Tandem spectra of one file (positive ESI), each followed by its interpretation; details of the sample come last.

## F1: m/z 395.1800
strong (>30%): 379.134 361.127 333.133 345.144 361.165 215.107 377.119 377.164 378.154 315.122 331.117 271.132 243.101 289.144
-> Probably not a sample metabolite as such: calcium adduct ion, CaC13H34NO8Na+. RT = 287 s

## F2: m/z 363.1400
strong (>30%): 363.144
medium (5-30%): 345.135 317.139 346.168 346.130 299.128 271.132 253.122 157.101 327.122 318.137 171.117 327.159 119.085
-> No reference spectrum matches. No confident formula. Low-mass fragments fit 171.117 C13H15+, 157.101 C12H13+, 119.085 C9H11+. RT = 289 s

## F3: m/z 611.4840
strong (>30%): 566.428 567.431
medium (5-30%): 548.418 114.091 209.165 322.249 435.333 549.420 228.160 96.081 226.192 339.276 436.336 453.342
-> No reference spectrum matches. No confident formula. Precursor loses C2H7N to 566.428. Low-mass fragments fit 96.081 C6H10N+. RT = 290 s

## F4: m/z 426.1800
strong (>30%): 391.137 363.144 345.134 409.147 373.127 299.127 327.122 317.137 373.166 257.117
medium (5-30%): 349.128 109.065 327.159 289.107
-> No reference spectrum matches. No confident formula. RT = 291 s

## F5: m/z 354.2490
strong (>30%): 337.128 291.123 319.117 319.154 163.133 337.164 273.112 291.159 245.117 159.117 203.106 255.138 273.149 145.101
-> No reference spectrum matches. No confident formula. Low-mass fragments fit 163.133 C8H19O3+, 145.101 C11H13+. RT = 296 s

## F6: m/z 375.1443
strong (>30%): 375.143 [C20H23O7+ (precursor)] 229.141
medium (5-30%): 119.085 [C9H11+] 357.135 [C20H21O6+ (loss of H2O)] 189.091 [C12H13O2+ (loss of C8H10O5)] 358.202 157.102 [C12H13+] 109.065 [C7H9O+] 329.141 203.107 [C13H15O2+ (loss of C7H8O5)] 173.096 [C12H13O+] 197.132 [C15H17+ (loss of C5H6O7)] 313.128 269.118 [C17H17O3+ (loss of C3H6O4)]
-> Ion formula probably C20H23O7+. RT = 298 s

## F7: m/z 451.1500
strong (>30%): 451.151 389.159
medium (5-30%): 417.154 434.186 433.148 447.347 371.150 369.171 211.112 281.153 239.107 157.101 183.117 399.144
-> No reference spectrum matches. No confident formula. Low-mass fragments fit 157.101 C12H13+. RT = 299 s

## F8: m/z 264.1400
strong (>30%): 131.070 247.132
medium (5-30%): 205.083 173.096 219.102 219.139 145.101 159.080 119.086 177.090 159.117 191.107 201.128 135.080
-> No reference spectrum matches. No confident formula. Low-mass fragments fit 159.117 C12H15+, 145.101 C11H13+, 119.086 C9H11+. RT = 300 s

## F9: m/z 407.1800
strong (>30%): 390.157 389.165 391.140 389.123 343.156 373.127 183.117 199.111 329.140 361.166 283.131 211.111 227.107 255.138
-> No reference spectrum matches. No confident formula. RT = 300 s

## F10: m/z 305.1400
strong (>30%): 305.138 [C17H21O5+ (precursor)]
medium (5-30%): 199.112 [C14H15O+ (loss of C3H6O4)] 259.134 [C16H19O3+ (loss of CH2O2)] 287.132 288.124 109.065 [C7H9O+ (loss of C10H12O4)] 273.122 260.131 231.138 [C15H19O2+ (loss of C2H2O3)] 157.102 [C12H13+ (loss of C5H8O5)] 241.122 [C16H17O2+ (loss of CH2O2 + H2O)] 171.116 [C13H15+ (loss of C4H6O5)] 107.085 [C8H11+ (loss of C9H10O5)] 138.091
-> Ion formula probably C17H21O5+. RT = 300 s.
Structure candidates for C17H20O5 [M+H]+, most likely first: Bigelovin, C=C1C(=O)OC2CC(C)C3C=CC(=O)C3(C)C(OC(C)=O)C12 (0.23); other (0.77)

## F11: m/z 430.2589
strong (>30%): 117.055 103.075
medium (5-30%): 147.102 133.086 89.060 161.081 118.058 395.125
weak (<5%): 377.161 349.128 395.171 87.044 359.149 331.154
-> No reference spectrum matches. Ranked ion formulas (unconfirmed): C25H36NO5+ (score 0.36, explains 74%). Low-mass fragments fit 117.055 C5H9O3+, 89.060 C4H9O2+. RT = 301 s

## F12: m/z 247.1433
strong (>30%): 202.123 [C13H16NO+ (loss of CH3NO)] 247.145 [C14H19N2O2+ (precursor)] 124.087 230.117 [C14H16NO2+ (loss of NH3)]
medium (5-30%): 203.126 174.091 [C11H12NO+ (loss of C3H7NO)] 174.127 [C12H16N+ (loss of C2H3NO2)] 188.106 [C12H14NO+ (loss of C2H5NO)] 212.108 [C14H14NO+ (loss of H2O + NH3)] 176.108 [C11H14NO+ (loss of C3H5NO)] 202.086 [C12H12NO2+ (loss of C2H7N)] 159.117 [C12H15+ (loss of C2H4N2O2)] 125.091 187.112 [C13H15O+ (loss of CH4N2O)]
-> Ion formula probably C14H19N2O2+. This scan alone may not settle the call. RT = 303 s

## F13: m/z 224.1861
strong (>30%): 89.060 [C4H9O2+ (piece *CCOCCO)] 207.159 [C10H23O4+ (loss of NH3)] 151.097 [C6H15O4+ (piece *OCCOCCOCCO)] 133.086
medium (5-30%): 99.044 [C5H7O2+ (loss of C5H19NO2)] 101.096 [C6H13O+ (piece *CCOCCCC)] 145.122 [C8H17O2+ (piece *CCOCCOCCCC)] 207.102 105.070 [C8H9+ (loss of C2H17NO4)] 207.138 179.107 165.055 123.080 [C8H11O+ (loss of C2H15NO3)] 107.086 [C8H11+ (loss of C2H15NO4)]
-> [M+NH4]+ of C10H22O4, probably Triethylene glycol monobutyl ether, CCCCOCCOCCOCCO. Likely class: Organooxygen compounds. RT = 314 s.
Structure candidates for C10H22O4 [M+NH4]+, most likely first: Triethylene glycol monobutyl ether, CCCCOCCOCCOCCO (0.86); other (0.14)

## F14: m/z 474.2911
strong (>30%): 117.055 [C5H9O3+] 103.075 [C5H11O2+]
medium (5-30%): 147.102 [C7H15O3+] 161.081 [C7H13O4+] 474.291 [C20H44NO11+ (precursor)] 118.058
weak (<5%): 133.086 89.060 104.079
-> Tentatively COCCOCCOCCOCCOCCOCCOCCOCCOCC(=O)OC (C20H40O11, [M+NH4]+). Likely class: Carboxylic acids and derivatives. RT = 315 s.
Structure candidates for C20H40O11 [M+NH4]+, most likely first: COCCOCCOCCOCCOCCOCCOCCOCCOCC(=O)OC (0.68); COCCOCCOCCOCCOCCOCCOCCOCCOCCC(=O)O (0.05); other (0.27)

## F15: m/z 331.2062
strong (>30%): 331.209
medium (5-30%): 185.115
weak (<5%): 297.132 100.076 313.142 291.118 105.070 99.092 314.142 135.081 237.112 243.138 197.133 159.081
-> Ion formula probably C15H32NaO6+. This ion alone may not settle the call. RT = 316 s

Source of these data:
Source given for the study: environmental samples
MS platform: Q Exactive
Study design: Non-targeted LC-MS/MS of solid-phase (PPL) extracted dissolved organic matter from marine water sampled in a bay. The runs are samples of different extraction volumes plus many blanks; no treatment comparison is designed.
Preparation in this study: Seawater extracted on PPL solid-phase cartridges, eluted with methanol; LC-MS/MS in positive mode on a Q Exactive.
Extract: PPL solid-phase extraction
Material: seawater dissolved organic matter
Method: positive mode
Dataset: Marine DOM Hawaii K-Bay Survey
